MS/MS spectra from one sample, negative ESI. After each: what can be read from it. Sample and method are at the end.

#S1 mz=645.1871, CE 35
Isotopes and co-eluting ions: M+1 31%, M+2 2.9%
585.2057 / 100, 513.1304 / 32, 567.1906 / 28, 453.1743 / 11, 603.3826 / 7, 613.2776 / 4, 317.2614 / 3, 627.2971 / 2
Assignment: Ranked ion formulas (unconfirmed): C37H29N2O9- (63% of fragment height). Elutes at 22.0 min.

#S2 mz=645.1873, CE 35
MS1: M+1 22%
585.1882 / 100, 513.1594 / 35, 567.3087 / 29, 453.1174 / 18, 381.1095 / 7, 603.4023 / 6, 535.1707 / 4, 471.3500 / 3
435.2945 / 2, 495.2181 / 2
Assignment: Ranked ion formulas (unconfirmed): C37H29N2O9- (55% of fragment height). Elutes at 22.1 min.

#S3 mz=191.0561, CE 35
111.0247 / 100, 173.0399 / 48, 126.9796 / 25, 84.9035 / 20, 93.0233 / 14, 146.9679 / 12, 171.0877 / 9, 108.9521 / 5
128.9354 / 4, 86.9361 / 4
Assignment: Tentative composition C7H11O6-. Much of the strong signal is not assigned to this ion. The spectrum may be mixed. Elutes at 22.1 min.

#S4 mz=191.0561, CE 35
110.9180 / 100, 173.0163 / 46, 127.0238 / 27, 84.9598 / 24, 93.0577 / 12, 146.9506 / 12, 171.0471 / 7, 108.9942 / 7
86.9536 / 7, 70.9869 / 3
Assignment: Tentative composition C7H11O6-. A better scan would help confirm this. Much of the strong signal is not assigned to this ion. The spectrum may be mixed. Elutes at 22.1 min.

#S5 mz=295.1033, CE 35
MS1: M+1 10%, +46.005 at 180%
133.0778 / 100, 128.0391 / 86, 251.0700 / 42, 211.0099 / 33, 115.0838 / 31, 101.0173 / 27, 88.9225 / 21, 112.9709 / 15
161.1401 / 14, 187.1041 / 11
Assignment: Not annotated. Elutes at 22.3 min.

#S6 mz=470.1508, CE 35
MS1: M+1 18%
341.1099 / 100 (C12H21O11-), 420.1718 / 5, 423.9105 / 5, 427.0061 / 4, 182.1068 / 4, 350.2946 / 3, 364.1830 / 3, 452.2205 / 3
379.8834 / 2, 378.4485 / 2
Assignment: Tentative composition C17H28NO14-. Estimated probability 0.55. Elutes at 22.4 min.

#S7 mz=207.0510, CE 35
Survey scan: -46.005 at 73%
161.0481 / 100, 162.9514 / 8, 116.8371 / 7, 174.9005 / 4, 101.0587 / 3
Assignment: Tentative composition C7H11O7-. Elutes at 22.4 min.

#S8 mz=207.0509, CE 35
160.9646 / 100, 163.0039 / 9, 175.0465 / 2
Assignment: Tentative composition C7H11O7-. A better scan would help confirm this. Much of the strong signal is not assigned to this ion. The spectrum may be mixed. Elutes at 22.5 min.

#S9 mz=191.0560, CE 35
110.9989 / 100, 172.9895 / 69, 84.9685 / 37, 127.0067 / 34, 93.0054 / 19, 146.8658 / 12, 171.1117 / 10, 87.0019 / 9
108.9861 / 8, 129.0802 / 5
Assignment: Tentative composition C7H11O6-. Much of the strong signal is not assigned to this ion. The spectrum may be mixed. Elutes at 22.6 min.

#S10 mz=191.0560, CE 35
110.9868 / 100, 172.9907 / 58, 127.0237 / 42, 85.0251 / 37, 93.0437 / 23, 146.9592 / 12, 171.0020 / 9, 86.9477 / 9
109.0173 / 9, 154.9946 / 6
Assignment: Tentative composition C7H11O6-. Much of the strong signal is not assigned to this ion. The spectrum may be mixed. Elutes at 22.6 min.

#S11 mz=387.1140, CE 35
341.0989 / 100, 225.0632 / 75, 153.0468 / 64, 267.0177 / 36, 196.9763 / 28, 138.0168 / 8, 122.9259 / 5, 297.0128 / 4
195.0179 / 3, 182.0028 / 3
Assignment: Ion formula C13H23O13-; adduct and structure open. This ion alone may not settle the call. Much of the strong signal is not assigned to this ion. The spectrum may be mixed. Elutes at 22.7 min.

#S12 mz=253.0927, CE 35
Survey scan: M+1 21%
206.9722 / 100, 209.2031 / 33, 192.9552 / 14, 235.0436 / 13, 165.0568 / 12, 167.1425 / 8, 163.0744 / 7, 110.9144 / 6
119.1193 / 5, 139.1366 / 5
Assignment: Tentative composition C9H17O8-. A better scan would help confirm this. Much of the strong signal is not assigned to this ion. Elutes at 22.7 min.

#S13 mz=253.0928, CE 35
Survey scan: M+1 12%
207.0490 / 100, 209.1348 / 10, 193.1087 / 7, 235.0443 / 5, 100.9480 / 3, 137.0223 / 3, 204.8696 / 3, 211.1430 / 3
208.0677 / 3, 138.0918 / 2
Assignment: Tentative composition C9H17O8-. Elutes at 22.8 min.

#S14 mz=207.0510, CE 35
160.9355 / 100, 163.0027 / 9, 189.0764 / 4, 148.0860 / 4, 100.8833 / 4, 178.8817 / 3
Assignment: Tentative composition C7H11O7-. Much of the strong signal is not assigned to this ion. The spectrum may be mixed. Elutes at 22.9 min.

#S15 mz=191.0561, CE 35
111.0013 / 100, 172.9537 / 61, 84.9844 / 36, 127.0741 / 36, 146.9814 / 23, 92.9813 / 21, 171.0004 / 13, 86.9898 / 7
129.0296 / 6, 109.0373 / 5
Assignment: Ion formula C7H11O6-; adduct and structure open. A better scan would help confirm this. Much of the strong signal is not assigned to this ion. The spectrum may be mixed. Elutes at 22.9 min.

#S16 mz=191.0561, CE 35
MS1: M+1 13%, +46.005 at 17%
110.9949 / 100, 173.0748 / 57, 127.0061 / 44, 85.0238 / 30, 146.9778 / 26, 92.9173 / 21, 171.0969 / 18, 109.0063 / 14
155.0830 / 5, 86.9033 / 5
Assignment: Ion formula C7H11O6-; adduct and structure open. A better scan would help confirm this. Much of the strong signal is not assigned to this ion. Elutes at 23.0 min.

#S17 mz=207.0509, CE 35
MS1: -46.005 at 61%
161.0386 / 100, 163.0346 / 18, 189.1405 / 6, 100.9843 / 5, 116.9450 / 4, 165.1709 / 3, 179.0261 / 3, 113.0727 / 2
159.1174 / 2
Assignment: Tentative composition C7H11O7-. A better scan would help confirm this. Much of the strong signal is not assigned to this ion. Elutes at 23.1 min.

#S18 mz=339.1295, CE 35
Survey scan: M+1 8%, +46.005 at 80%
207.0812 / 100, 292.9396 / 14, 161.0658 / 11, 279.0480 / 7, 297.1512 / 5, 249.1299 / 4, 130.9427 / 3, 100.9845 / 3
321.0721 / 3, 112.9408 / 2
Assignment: Tentative composition C13H23O10-. A better scan would help confirm this. Much of the strong signal is not assigned to this ion. Elutes at 23.2 min.

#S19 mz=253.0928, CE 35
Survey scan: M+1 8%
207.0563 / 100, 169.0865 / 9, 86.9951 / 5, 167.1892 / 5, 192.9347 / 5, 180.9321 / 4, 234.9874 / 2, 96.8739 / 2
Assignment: Tentative composition C9H17O8-. A better scan would help confirm this. Much of the strong signal is not assigned to this ion. Elutes at 23.2 min.

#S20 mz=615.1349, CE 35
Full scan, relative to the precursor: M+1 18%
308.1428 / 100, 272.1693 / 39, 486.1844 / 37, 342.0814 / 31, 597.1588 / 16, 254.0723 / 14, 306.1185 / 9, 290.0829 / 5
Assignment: Ranked ion formulas (unconfirmed): C21H33N2O15P2- (80% of fragment height). Elutes at 23.3 min.

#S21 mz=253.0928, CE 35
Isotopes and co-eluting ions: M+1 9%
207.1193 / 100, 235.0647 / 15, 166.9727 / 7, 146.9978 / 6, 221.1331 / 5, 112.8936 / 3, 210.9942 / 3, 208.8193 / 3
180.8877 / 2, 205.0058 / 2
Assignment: Tentative composition C9H17O8-. A better scan would help confirm this. Much of the strong signal is not assigned to this ion. Elutes at 23.3 min.

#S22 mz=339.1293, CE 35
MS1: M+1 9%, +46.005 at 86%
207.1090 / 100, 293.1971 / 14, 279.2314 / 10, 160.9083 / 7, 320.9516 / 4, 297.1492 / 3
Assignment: Tentative composition C13H23O10-. A better scan would help confirm this. Elutes at 23.4 min.

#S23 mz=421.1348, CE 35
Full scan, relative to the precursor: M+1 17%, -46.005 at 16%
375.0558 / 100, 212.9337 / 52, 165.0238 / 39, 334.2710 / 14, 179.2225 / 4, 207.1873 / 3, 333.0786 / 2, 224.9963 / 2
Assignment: Ion formula C17H25O12-; adduct and structure open. A better scan would help confirm this. Much of the strong signal is not assigned to this ion. Elutes at 23.6 min.

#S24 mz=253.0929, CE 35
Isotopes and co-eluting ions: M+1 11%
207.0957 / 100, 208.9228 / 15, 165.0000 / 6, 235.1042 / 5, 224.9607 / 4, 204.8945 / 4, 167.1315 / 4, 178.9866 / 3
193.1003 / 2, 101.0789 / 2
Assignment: Tentative composition C9H17O8-. A better scan would help confirm this. Much of the strong signal is not assigned to this ion. Elutes at 23.7 min.

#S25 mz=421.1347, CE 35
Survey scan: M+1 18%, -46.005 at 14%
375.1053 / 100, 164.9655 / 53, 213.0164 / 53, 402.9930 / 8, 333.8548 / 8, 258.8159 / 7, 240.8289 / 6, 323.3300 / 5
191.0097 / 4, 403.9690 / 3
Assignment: Ion formula C17H25O12-; adduct and structure open. A better scan would help confirm this. Much of the strong signal is not assigned to this ion. Elutes at 23.7 min.

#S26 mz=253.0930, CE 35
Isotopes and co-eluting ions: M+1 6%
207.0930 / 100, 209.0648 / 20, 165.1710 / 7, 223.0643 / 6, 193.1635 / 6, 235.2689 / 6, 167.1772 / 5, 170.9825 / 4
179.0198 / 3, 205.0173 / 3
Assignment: Tentative composition C9H17O8-. Much of the strong signal is not assigned to this ion. Elutes at 23.7 min.

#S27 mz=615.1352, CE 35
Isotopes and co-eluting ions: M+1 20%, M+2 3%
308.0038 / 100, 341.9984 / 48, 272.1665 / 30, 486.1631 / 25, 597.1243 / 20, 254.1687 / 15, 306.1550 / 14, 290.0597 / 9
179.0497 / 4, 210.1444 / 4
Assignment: Mass differences fit H2O to 597.1243. Ranked ion formulas (unconfirmed): C28H25F2N4O8S- (93% of fragment height); C30H26ClF2N2O8- (93% of fragment height); C26H27F3N2O10P- (93% of fragment height). Elutes at 23.8 min.

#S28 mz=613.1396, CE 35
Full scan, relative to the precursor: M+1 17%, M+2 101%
308.1090 / 100 (C10H18N3O8-), 306.1243 / 99 (C18H16N3O2-), 272.1392 / 69, 340.0753 / 66, 484.0829 / 53, 254.0431 / 30 (C7H13NO7P-), 595.2394 / 30, 304.1027 / 11
210.1644 / 6, 290.0565 / 5
Assignment: Tentative composition C20H30N4O16P-. Estimated probability 0.52. Elutes at 23.9 min.
Structure candidates for C20H31N4O16P [M-H]-, most likely first: CMP-N-acetyl-beta-neuraminate, CC(=O)NC1C(O)CC(OP(=O)(O)OCC2OC(n3ccc(N)nc3=O)C(O)C2O)(C(=O)O)OC1C(O)C(O)CO (0.46) | not listed (0.54)

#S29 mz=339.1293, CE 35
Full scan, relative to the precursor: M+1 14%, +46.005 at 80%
207.0883 / 100 (C8H15O6-), 279.1167 / 11, 160.9042 / 10, 293.0578 / 8, 321.1116 / 5, 216.1104 / 5, 297.1165 / 5, 113.0106 / 2
159.0511 / 2, 101.0666 / 2
Assignment: Tentative composition C13H23O10-. Estimated probability 0.55. Elutes at 23.9 min.

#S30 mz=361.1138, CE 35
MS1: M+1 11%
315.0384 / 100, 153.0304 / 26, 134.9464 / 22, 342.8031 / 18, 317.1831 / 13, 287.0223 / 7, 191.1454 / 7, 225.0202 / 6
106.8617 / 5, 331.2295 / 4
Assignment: Tentative composition C15H21O10-. This ion alone may not settle the call. Much of the strong signal is not assigned to this ion. Elutes at 23.9 min.

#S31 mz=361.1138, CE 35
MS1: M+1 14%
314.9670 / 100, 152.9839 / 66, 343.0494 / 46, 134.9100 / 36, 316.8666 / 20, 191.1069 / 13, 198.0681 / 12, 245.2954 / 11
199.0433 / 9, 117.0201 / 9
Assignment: Tentative composition C15H21O10-. This ion alone may not settle the call. Much of the strong signal is not assigned to this ion. Elutes at 24.0 min.

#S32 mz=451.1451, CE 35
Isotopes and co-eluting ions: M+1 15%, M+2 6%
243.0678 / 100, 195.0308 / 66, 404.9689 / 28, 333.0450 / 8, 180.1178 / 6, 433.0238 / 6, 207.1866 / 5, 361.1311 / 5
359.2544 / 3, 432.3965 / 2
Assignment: Ranked ion formulas (unconfirmed): C23H23N4O4S- (59% of fragment height). Elutes at 24.3 min.

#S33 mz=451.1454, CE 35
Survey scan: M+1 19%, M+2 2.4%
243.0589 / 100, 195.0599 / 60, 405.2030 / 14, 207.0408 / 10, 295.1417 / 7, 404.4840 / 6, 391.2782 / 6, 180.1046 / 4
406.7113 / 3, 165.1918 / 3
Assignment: Ranked ion formulas (unconfirmed): C23H23N4O4S- (55% of fragment height). Elutes at 24.4 min.

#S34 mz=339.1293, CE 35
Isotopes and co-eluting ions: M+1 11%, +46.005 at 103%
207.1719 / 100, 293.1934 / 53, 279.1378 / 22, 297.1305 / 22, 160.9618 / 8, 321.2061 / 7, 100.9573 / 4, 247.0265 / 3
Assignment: Tentative composition C13H23O10-. A better scan would help confirm this. Much of the strong signal is not assigned to this ion. Elutes at 24.5 min.

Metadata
Listed for the study as a whole: Petroselinum crispum, blank sample
MS platform: LTQ-FT (Thermo Fisher Scientific)
Sample: organism: Petroselinum crispum; treatment: greenhouse grown, 34S labeled; tissue: shoot; cultivar: Paramount
Dataset: LC-MS analysis of parsley
